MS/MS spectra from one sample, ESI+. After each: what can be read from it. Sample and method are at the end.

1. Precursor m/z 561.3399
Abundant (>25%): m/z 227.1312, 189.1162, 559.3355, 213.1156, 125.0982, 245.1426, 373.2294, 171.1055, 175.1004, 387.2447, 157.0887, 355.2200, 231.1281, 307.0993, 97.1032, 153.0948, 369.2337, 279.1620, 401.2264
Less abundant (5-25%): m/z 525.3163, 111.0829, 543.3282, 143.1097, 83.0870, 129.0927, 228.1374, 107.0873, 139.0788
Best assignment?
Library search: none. No confident formula. Precursor loses H2O to 543.3282, 2 H2O to 525.3163. Low-mass fragments fit 125.0982 C8H13O+, 107.0873 C8H11+, 97.1032 C7H13+, 83.0870 C6H11+. Elutes at 334 s.

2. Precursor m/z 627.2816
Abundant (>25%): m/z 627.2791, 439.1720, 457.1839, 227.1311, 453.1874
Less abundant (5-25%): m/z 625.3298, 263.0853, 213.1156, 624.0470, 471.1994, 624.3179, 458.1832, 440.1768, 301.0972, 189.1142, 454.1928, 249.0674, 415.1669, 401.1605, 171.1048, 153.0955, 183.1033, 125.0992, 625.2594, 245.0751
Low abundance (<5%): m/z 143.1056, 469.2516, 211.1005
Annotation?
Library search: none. No confident formula. Elutes at 340 s.

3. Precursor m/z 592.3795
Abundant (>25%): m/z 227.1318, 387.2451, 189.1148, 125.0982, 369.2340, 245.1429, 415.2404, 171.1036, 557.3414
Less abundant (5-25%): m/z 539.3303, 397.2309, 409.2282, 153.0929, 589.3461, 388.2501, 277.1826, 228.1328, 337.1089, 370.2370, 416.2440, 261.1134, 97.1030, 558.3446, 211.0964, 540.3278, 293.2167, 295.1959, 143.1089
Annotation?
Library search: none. No confident formula. Precursor loses H2O + NH3 to 557.3414. Low-mass fragments fit 125.0982 C8H13O+, 97.1030 C7H13+. Elutes at 345 s.

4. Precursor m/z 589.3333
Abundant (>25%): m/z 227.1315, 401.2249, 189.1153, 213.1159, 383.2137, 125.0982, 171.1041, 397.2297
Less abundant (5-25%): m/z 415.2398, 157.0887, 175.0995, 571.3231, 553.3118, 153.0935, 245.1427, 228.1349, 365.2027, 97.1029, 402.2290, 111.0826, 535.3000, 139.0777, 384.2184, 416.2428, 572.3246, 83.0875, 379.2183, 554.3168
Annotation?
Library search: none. No confident formula. Precursor loses H2O to 571.3231, 2 H2O to 553.3118. Low-mass fragments fit 125.0982 C8H13O+, 111.0826 C7H11O+, 97.1029 C7H13+, 83.0875 C6H11+. Elutes at 339 s.

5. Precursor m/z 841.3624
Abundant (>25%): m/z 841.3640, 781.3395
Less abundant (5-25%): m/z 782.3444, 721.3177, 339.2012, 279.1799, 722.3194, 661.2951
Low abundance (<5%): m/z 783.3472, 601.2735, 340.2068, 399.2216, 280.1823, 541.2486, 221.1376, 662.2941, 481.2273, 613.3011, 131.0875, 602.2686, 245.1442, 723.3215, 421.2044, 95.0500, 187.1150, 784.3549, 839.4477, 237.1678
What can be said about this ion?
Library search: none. No confident formula. Precursor loses C2H4O2 to 781.3395, C6H12O6 to 661.2951. Elutes at 343 s.

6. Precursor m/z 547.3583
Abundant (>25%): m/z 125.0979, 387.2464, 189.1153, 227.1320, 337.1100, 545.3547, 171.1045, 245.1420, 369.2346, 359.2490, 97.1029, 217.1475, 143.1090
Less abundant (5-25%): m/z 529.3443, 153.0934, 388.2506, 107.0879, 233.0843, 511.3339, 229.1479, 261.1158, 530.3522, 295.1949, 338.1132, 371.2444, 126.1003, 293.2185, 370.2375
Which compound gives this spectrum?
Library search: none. No confident formula. Precursor loses H2O to 529.3443, 2 H2O to 511.3339. Low-mass fragments fit 125.0979 C8H13O+, 97.1029 C7H13+. Elutes at 338 s.

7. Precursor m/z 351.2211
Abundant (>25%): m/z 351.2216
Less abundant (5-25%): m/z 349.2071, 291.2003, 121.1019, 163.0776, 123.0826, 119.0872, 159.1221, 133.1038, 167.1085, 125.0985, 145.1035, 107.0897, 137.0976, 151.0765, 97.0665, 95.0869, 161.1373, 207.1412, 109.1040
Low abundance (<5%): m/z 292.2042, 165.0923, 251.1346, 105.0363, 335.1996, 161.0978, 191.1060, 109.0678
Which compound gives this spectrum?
The ion is C20H31O5+. This scan alone may not settle the call. Elutes at 332 s.

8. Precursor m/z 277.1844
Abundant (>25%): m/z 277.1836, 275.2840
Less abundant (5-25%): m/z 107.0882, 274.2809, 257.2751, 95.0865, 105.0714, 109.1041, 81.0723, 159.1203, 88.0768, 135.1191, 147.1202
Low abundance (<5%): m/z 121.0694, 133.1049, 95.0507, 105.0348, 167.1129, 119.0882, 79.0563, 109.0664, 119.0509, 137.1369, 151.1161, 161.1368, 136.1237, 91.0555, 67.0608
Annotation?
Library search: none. No confident formula. Elutes at 319 s.

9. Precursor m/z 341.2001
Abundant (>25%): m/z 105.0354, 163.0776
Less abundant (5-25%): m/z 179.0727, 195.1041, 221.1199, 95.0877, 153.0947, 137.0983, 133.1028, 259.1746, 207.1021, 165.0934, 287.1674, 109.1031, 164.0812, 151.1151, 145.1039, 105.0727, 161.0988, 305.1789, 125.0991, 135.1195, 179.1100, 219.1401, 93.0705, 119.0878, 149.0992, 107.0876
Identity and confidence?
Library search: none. No confident formula. Low-mass fragments fit 137.0983 C9H13O+, 109.1031 C8H13+, 107.0876 C8H11+. Elutes at 348 s.

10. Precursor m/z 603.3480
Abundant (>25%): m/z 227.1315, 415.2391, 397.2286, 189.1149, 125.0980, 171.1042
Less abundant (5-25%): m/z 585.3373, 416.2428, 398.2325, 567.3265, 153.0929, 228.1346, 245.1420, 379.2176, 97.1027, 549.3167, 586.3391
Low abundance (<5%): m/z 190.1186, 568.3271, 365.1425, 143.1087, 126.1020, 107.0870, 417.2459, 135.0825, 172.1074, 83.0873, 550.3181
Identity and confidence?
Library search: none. No confident formula. Precursor loses H2O to 585.3373, 2 H2O to 567.3265. Low-mass fragments fit 125.0980 C8H13O+, 97.1027 C7H13+. Elutes at 349 s.

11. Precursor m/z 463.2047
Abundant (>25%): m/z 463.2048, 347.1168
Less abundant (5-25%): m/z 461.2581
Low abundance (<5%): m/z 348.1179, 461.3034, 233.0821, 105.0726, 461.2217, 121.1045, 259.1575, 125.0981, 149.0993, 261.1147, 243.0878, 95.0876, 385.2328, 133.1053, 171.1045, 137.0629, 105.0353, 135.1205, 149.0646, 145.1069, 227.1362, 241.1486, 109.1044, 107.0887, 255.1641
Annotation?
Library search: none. No confident formula. Low-mass fragments fit 125.0981 C8H13O+, 95.0876 C7H11+. Elutes at 322 s.

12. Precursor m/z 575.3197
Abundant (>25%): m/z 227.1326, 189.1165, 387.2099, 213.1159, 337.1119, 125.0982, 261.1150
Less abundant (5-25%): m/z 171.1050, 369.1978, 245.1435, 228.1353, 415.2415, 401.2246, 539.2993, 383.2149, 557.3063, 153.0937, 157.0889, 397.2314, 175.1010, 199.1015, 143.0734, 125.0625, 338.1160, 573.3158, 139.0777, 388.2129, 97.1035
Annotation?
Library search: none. No confident formula. Precursor loses H2O to 557.3063, 2 H2O to 539.2993. Low-mass fragments fit 125.0982 C8H13O+. Elutes at 328 s.

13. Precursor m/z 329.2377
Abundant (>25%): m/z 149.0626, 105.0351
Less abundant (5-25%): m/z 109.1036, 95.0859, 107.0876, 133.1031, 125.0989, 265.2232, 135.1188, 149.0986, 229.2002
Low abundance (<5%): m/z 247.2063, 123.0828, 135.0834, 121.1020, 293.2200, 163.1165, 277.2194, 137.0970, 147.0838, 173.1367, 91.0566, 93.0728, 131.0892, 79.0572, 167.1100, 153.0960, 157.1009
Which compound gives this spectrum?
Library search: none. No confident formula. Low-mass fragments fit 135.1188 C10H15+, 107.0876 C8H11+. Elutes at 342 s.

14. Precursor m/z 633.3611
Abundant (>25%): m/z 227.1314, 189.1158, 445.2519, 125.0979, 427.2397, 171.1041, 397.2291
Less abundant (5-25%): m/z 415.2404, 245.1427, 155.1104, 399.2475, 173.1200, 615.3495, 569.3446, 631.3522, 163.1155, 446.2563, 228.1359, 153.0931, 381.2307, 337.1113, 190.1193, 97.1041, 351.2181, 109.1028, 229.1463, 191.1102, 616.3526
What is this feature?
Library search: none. No confident formula. Precursor loses H2O to 615.3495, CH2O2 + H2O to 569.3446. Low-mass fragments fit 125.0979 C8H13O+, 109.1028 C8H13+. Elutes at 336 s.

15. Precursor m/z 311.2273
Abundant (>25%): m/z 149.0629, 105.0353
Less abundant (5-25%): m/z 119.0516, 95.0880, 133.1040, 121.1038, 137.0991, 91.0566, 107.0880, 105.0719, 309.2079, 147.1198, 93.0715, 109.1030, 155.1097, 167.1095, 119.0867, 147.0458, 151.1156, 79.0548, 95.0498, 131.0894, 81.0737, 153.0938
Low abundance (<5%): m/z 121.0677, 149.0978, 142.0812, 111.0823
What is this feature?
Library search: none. No confident formula. Low-mass fragments fit 109.1030 C8H13+, 93.0715 C7H9+. Elutes at 330 s.

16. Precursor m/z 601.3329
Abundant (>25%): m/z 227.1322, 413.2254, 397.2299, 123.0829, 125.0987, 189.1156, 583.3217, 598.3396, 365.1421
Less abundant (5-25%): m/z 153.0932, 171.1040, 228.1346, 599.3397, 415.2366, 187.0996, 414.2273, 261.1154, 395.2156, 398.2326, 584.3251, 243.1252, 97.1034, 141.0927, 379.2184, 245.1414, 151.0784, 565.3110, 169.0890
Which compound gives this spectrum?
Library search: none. Tentative formulas, best first: C29H49N2O11+ 0.14. Precursor loses H2O to 583.3217. Elutes at 343 s.

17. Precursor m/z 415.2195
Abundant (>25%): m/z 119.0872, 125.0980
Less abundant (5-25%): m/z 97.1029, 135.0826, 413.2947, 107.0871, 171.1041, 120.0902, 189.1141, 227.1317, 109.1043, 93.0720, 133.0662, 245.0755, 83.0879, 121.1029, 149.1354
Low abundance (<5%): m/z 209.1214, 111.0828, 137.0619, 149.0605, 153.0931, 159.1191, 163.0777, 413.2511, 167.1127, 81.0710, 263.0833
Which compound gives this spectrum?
Likely formula C23H30N2O5 ([M+H]+, ion C23H31N2O5+). Likely class: Carboxylic acids and derivatives. This scan alone may not settle the call. Elutes at 350 s.
Peak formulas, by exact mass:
  93.0720 = C7H9+
  97.1029 = C7H13+
  107.0871 = C8H11+
  119.0872 = C9H11+
  121.1029 = C9H13+
  125.0980 = C8H13O+
  133.0662 = C9H9O+
  135.0826 = C9H11O+
  149.0605 = C9H9O2+
  189.1141 = C9H17O4+

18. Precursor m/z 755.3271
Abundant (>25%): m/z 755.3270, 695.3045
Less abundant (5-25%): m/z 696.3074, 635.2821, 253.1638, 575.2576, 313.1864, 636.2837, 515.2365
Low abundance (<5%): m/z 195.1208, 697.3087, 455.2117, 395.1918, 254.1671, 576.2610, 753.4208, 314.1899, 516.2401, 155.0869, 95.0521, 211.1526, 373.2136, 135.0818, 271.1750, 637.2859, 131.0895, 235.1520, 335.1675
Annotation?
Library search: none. No confident formula. Precursor loses C2H4O2 to 695.3045, C6H12O6 to 575.2576. Elutes at 331 s.

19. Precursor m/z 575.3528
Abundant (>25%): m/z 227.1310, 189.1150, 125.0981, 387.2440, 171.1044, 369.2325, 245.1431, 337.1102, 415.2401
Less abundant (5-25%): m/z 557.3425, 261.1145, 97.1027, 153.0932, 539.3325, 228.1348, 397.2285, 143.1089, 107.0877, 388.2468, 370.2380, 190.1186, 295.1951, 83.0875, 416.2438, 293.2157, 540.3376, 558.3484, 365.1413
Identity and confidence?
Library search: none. Tentative formulas, best first: C35H47N2O5+ 0.20. Precursor loses H2O to 557.3425, 2 H2O to 539.3325. Low-mass fragments fit 125.0981 C8H13O+, 97.1027 C7H13+, 83.0875 C6H11+. Elutes at 346 s.

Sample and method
Organism: Homo sapiens
Instrument: maXis
Preparation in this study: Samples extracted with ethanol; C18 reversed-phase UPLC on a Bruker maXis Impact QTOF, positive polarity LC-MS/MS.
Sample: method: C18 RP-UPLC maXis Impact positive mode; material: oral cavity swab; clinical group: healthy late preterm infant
